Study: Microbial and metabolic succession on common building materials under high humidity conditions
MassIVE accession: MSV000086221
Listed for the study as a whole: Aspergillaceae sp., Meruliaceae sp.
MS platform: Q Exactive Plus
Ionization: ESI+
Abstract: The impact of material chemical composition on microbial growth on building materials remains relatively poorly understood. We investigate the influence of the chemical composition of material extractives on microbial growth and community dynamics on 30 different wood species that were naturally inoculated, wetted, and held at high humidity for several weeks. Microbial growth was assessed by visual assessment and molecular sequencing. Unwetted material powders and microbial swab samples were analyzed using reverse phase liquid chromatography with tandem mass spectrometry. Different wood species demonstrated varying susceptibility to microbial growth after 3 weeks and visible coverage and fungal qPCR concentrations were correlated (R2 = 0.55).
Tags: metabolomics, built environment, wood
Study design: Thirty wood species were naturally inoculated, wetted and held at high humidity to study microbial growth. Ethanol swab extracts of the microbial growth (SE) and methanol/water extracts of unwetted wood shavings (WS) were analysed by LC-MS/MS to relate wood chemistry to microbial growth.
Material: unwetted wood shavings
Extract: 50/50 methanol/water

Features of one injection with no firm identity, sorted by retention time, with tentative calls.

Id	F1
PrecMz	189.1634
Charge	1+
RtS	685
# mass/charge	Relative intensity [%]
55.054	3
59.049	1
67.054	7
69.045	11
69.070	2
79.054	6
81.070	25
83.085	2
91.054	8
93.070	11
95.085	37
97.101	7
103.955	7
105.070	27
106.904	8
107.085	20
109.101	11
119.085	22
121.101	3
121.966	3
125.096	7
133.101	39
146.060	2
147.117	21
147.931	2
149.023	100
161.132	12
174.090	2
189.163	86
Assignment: Ion formula C14H21+; adduct and structure open. Confidence 1.00.
Annotated peaks: 67.054 C5H7+; 79.054 C6H7+; 81.070 C6H9+; 91.054 C7H7+; 93.070 C7H9+; 95.085 C7H11+; 97.101 C7H13+; 105.070 C8H9+; 107.085 C8H11+; 109.101 C8H13+; 119.085 C9H11+; 133.101 C10H13+; 147.117 C11H15+; 161.132 C12H17+; 189.163 C14H21+ precursor

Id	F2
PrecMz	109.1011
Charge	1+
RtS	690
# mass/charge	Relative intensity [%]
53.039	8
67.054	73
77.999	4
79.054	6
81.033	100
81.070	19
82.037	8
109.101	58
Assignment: Ion formula C8H13+; adduct and structure open. May be an in-source fragment.

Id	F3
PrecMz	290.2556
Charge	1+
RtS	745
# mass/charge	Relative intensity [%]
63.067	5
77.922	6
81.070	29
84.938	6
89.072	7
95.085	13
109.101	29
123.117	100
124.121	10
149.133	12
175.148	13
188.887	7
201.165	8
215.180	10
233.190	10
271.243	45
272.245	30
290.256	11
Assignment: Tentative composition C20H33O+. The selected precursor is its M+1 isotope peak. Confidence 0.73.

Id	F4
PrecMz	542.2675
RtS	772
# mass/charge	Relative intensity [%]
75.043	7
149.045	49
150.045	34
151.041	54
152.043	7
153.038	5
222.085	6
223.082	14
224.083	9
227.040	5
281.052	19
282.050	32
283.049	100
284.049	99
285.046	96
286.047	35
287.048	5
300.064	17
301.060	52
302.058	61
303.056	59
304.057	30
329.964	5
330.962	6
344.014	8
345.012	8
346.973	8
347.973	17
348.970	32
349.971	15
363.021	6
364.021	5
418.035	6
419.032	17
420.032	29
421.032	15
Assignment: Low-mass fragments fit 149.045 C5H9O5+, 75.043 C3H7O2+. No formula scored well. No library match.

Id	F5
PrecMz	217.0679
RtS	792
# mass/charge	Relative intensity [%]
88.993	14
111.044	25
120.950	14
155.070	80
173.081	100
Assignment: Tentative composition C7H14NaO6+. This spectrum alone may not be enough to confirm it.

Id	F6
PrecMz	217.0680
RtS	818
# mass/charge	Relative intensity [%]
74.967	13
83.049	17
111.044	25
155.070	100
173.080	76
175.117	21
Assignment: Ion formula C7H14NaO6+; adduct and structure open. This ion alone may not settle the call.

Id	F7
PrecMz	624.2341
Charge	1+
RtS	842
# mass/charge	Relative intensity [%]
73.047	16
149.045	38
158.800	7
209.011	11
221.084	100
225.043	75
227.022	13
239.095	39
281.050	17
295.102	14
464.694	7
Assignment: Likely siloxane background ion. Confidence 0.95.

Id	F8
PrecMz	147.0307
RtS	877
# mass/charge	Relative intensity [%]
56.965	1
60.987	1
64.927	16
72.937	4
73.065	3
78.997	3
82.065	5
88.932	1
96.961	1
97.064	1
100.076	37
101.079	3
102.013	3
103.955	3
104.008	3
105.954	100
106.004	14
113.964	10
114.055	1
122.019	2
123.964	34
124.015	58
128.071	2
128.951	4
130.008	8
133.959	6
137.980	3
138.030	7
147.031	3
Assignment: No formula scored well. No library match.
